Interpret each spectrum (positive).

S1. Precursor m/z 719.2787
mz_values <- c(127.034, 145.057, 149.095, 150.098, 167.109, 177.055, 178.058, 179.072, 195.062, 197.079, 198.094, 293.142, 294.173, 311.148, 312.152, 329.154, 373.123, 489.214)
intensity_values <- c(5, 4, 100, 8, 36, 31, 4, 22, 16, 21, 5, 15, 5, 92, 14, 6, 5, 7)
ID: Peaks explained: 311.148 C16H23O6+, 149.095 C10H13O+. Tentative composition C32H47O18+. Retention 579 s.

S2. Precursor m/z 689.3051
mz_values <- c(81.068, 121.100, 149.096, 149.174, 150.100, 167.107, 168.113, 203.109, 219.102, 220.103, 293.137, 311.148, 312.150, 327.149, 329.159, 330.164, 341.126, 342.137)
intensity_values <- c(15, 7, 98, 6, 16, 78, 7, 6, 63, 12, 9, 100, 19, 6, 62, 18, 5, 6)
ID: Tentative composition C32H49O16+. Retention 527 s.

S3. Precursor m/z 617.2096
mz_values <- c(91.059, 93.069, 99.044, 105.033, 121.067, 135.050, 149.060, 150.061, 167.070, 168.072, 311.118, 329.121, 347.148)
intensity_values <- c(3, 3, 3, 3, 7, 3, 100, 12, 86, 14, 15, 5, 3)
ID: Tentative composition C27H37O16+. Retention 436 s.

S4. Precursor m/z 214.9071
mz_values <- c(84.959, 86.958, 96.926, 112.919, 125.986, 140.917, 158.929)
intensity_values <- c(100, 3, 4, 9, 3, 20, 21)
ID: Reads as inorganic or metal-containing ion. Retention 41 s.

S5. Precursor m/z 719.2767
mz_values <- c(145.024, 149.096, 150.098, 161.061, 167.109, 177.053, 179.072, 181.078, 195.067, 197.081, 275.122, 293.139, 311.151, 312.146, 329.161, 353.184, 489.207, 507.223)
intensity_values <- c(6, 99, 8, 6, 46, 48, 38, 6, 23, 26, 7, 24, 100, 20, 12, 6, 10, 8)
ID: Peaks explained: 311.151 C16H23O6+, 149.096 C10H13O+. Tentative composition C32H47O18+. Retention 578 s.

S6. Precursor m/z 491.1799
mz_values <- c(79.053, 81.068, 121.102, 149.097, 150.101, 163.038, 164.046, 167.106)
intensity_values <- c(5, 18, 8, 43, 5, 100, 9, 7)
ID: Main product ions: 163.038 C9H7O3+, 149.097 C10H13O+, 81.068 C6H9+. Tentative composition C27H27N2O7+. Retention 530 s.

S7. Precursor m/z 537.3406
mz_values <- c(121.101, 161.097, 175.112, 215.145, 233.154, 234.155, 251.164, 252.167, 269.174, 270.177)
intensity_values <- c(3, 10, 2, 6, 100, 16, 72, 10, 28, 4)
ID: Tentative composition C30H49O8+. Retention 176 s.

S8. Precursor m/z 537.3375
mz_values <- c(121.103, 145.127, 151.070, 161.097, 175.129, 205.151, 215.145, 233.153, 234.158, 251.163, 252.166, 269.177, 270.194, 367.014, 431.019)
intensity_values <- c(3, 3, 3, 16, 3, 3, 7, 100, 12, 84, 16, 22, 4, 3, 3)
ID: Tentative composition C30H49O8+. This scan alone may not settle the call. Retention 157 s.

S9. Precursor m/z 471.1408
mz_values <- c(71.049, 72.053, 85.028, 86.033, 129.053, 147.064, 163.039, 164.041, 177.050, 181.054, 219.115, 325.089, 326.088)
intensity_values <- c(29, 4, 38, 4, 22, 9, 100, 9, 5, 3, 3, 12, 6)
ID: Reads as metal adduct ion. Retention 357 s.

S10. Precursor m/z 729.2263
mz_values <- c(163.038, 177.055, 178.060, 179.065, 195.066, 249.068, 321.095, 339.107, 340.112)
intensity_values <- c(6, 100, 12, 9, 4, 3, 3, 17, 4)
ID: Main product ions: 339.107 C16H19O8+, 177.055 C10H9O3+, 163.038 C9H7O3+. Tentative composition C32H41O19+. Retention 580 s.

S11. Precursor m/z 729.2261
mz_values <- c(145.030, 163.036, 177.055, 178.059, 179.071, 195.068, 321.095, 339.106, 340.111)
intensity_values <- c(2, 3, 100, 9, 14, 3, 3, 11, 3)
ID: Tentative composition C32H41O19+. Retention 582 s.

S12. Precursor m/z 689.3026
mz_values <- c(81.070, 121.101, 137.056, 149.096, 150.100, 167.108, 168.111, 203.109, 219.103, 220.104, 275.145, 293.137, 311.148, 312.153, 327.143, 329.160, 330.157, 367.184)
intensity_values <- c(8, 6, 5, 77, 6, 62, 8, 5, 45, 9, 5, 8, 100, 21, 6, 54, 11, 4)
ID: Tentative composition C32H49O16+. Retention 527 s.

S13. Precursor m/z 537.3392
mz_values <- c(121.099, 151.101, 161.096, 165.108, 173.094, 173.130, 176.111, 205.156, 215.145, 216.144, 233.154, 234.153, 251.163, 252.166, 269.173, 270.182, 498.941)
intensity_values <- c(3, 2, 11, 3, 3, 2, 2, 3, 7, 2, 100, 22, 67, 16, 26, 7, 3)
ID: Tentative composition C30H49O8+. Retention 160 s.

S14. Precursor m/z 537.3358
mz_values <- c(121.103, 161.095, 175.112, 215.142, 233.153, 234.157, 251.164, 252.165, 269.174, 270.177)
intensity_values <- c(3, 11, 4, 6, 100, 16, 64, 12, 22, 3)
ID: Tentative composition C30H49O8+. This scan alone may not settle the call. Retention 174 s.

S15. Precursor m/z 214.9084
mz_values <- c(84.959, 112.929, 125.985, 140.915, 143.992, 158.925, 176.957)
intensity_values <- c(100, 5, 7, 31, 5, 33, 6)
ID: Reads as inorganic or metal-containing ion. Retention 45 s.

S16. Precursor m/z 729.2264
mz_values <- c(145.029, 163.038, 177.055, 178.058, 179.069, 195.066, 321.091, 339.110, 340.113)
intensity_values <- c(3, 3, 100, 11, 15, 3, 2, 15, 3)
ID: Fragments: 339.110 C16H19O8+, 179.069 C10H11O3+, 177.055 C10H9O3+. Tentative composition C32H41O19+. Retention 580 s.

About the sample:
Source: Eremophila scoparia
Instrument: micrOTOF-Q II
Material: leaf extract
Setting: eremean
Phylogenetic clade: h3
Data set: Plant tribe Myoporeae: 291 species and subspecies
